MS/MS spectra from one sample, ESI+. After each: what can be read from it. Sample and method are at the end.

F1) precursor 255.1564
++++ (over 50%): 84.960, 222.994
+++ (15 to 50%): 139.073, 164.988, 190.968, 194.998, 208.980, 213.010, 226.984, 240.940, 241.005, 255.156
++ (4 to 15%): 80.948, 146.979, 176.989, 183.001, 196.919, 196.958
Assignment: Not annotated. The spectrum may be mixed. Retention time: 796 s. Collision energy 32.

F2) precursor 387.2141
++++ (over 50%): 355.189 [C20H28NaO4+ (loss of CH4O)]
+++ (15 to 50%): 233.107
++ (4 to 15%): 75.040, 80.948, 144.987, 174.991, 189.003, 197.086, 215.094, 285.147 [C16H22NaO3+], 335.891
Assignment: Ion formula C21H32NaO5+; adduct and structure open. A better scan would help confirm this. Retention time: 796 s. Collision energy 32.

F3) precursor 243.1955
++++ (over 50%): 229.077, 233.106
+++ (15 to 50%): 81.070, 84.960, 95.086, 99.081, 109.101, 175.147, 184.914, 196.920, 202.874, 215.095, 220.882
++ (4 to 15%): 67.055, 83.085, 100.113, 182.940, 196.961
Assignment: Ion formula C14H27O3+; adduct and structure open. A better scan would help confirm this. Some main peaks are unassigned, so the spectrum may be mixed. The spectrum may be mixed. Retention time: 796 s. Collision energy 32.

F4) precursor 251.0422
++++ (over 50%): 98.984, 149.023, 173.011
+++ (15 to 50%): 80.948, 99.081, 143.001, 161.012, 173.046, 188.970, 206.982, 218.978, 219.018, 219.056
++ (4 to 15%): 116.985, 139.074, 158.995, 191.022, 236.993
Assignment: Reads as metal adduct ion. The spectrum may be mixed. Retention time: 796 s. Collision energy 32.

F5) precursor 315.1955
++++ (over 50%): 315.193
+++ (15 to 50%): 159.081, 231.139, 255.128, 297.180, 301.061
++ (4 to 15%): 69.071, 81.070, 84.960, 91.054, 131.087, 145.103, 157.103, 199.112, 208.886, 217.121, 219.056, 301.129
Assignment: Small ions: 91.054 C7H7+, 81.070 C6H9+, 69.071 C5H9+. Often a marker: 91.054 (benzyl or tropylium); isomers are possible. Retention time: 796 s. Collision energy 32.

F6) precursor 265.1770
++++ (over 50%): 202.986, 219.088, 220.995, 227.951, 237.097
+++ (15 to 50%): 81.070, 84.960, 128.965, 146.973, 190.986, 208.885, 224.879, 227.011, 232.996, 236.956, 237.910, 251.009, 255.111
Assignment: Small ions: 81.070 C6H9+. The spectrum may be mixed. Retention time: 796 s. Collision energy 32.

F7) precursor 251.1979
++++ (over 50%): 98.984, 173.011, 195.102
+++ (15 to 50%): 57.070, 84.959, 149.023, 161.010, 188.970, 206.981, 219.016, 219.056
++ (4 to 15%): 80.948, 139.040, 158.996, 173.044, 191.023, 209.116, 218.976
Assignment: Small ions: 57.070 C4H9+. The spectrum may be mixed. Retention time: 797 s. Collision energy 32.

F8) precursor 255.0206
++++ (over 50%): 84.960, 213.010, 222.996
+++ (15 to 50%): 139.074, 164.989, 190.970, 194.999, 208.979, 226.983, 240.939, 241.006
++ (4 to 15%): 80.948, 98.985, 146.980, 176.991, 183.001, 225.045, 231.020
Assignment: Reads as calcium adduct ion (CaC6H15O6S+). The spectrum may be mixed. Retention time: 798 s. Collision energy 32.

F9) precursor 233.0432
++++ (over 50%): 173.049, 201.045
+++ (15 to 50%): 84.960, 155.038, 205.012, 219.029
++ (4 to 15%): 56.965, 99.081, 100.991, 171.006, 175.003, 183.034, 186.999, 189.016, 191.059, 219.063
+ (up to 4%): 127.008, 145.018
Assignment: Unknown. The spectrum may be mixed. Retention time: 798 s. Collision energy 32.

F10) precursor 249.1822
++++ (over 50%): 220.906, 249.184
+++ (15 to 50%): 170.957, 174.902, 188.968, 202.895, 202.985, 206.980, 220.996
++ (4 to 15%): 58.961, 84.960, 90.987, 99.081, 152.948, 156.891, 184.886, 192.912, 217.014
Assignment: Reads as inorganic or metal-containing ion. The spectrum may be mixed. Retention time: 798 s. Collision energy 32.

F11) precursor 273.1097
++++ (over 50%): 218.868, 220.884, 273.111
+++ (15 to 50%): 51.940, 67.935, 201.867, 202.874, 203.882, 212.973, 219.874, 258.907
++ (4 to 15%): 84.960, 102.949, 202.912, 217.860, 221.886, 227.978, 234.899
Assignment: Reads as inorganic or metal-containing ion. Retention time: 798 s. Collision energy 32.

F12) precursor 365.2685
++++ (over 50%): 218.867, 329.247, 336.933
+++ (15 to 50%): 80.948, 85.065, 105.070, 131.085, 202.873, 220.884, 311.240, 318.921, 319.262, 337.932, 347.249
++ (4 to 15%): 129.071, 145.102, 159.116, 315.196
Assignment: Ion formula probably C22H37O4+. Some main peaks are unassigned, so the spectrum may be mixed. Retention time: 798 s. Collision energy 32.

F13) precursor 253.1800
++++ (over 50%): 197.117 [C11H17O3+ (loss of C4H8)]
+++ (15 to 50%): 84.960, 98.985, 141.055 [C7H9O3+], 253.182 [precursor]
++ (4 to 15%): 57.070 [C4H9+], 97.029 [C5H5O2+], 123.044 [C7H7O2+], 144.996, 163.007, 175.006, 179.106 [C11H15O2+ (loss of C4H10O)], 221.012, 238.947
+ (up to 4%): 80.948, 99.080, 151.112, 221.153
Assignment: Ion formula probably C15H25O3+. The spectrum may be mixed. Retention time: 798 s. Collision energy 32.

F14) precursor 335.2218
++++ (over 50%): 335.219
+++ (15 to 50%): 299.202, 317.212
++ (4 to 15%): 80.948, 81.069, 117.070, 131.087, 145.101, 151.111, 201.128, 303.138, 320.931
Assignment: Precursor loses H2O to 317.212. Small ions: 117.070 C9H9+. The spectrum may be mixed. Retention time: 799 s. Collision energy 32.

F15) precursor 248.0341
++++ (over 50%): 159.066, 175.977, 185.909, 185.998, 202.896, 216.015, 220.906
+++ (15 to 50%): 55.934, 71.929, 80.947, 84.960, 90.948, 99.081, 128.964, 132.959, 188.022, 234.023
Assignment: Reads as inorganic or metal-containing ion. Retention time: 799 s. Collision energy 32.

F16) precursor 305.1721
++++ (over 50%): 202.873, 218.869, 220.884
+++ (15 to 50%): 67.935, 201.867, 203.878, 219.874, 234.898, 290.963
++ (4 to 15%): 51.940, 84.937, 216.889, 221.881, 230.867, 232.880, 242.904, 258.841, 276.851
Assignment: Ion formula probably C16H26NaO4+. Another ion of the same compound would help confirm this. Some main peaks are unassigned, so the spectrum may be mixed. The spectrum may be mixed. Retention time: 799 s. Collision energy 32.

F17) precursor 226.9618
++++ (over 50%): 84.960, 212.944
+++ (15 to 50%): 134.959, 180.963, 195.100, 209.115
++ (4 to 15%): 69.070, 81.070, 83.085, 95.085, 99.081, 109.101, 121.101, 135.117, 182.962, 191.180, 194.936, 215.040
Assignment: Unassigned. The spectrum may be mixed. Retention time: 799 s. Collision energy 32.

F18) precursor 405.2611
++++ (over 50%): 405.262 [precursor]
++ (4 to 15%): 387.252 [C22H36NaO4+ (loss of H2O)]
+ (up to 4%): 68.079, 80.948, 269.018, 302.763, 391.178
Assignment: Ion formula probably C22H38NaO5+. A better scan would help confirm this. Retention time: 800 s. Collision energy 32.
Ranked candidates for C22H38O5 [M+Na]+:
- misoprostol, CCCCC(C)(O)CC=CC1C(O)CC(=O)C1CCCCCCC(=O)OC, p=9%
- 15(R)-15-methyl Prostaglandin F2-alpha methyl ester, CCCCCC(C)(O)C=CC1C(O)CC(O)C1CC=CCCCC(=O)OC, p=5%
- not listed, p=86%

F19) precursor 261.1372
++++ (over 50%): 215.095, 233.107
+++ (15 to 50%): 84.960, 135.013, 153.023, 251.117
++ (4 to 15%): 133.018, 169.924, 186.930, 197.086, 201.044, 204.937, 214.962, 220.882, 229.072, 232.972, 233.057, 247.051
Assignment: Reads as metal adduct ion. A better scan would help confirm this. The spectrum may be mixed. Retention time: 800 s. Collision energy 32.

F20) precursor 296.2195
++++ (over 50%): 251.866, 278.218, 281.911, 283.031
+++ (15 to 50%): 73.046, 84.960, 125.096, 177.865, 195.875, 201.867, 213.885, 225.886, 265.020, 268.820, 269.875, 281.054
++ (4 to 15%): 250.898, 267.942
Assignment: Reads as inorganic or metal-containing ion. The spectrum may be mixed. Retention time: 800 s. Collision energy 32.

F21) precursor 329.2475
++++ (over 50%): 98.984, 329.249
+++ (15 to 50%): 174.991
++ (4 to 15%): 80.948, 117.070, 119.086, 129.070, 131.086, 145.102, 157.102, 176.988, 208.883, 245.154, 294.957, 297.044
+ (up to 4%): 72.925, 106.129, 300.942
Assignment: Ion formula C22H33O2+; adduct and structure open. A better scan would help confirm this. Some main peaks are unassigned, so the spectrum may be mixed. Retention time: 800 s. Collision energy 32.

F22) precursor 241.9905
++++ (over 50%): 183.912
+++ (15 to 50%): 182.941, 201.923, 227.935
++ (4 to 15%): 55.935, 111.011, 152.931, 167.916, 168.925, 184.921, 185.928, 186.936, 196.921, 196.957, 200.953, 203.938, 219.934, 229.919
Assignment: Reads as inorganic or metal-containing ion. Retention time: 801 s. Collision energy 32.

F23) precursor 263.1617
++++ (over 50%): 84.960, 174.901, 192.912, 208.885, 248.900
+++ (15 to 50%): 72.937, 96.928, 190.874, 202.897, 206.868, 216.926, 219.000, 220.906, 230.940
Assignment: Reads as inorganic or metal-containing ion. The spectrum may be mixed. Retention time: 801 s. Collision energy 32.

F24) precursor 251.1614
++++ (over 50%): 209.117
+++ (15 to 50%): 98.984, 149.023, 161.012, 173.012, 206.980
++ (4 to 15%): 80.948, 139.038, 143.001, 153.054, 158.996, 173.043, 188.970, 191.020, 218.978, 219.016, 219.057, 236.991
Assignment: Ion formula C13H24NaO3+; adduct and structure open. Another ion of the same compound would help confirm this. Some main peaks are unassigned, so the spectrum may be mixed. The spectrum may be mixed. Retention time: 801 s. Collision energy 32.

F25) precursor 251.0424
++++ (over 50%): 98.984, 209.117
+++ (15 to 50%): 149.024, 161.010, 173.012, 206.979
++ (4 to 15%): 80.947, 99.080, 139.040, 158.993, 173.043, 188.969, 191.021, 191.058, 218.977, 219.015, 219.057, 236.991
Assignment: Not annotated. The spectrum may be mixed. Retention time: 801 s. Collision energy 32.

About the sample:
Organism or sample type: Homo sapiens
Acquired on: Thermo Q Exactive HF-X Orbitrap
Clinical group: normal semen quality
Birth outcome: Not-live birth
Material: seminal plasma
Sample: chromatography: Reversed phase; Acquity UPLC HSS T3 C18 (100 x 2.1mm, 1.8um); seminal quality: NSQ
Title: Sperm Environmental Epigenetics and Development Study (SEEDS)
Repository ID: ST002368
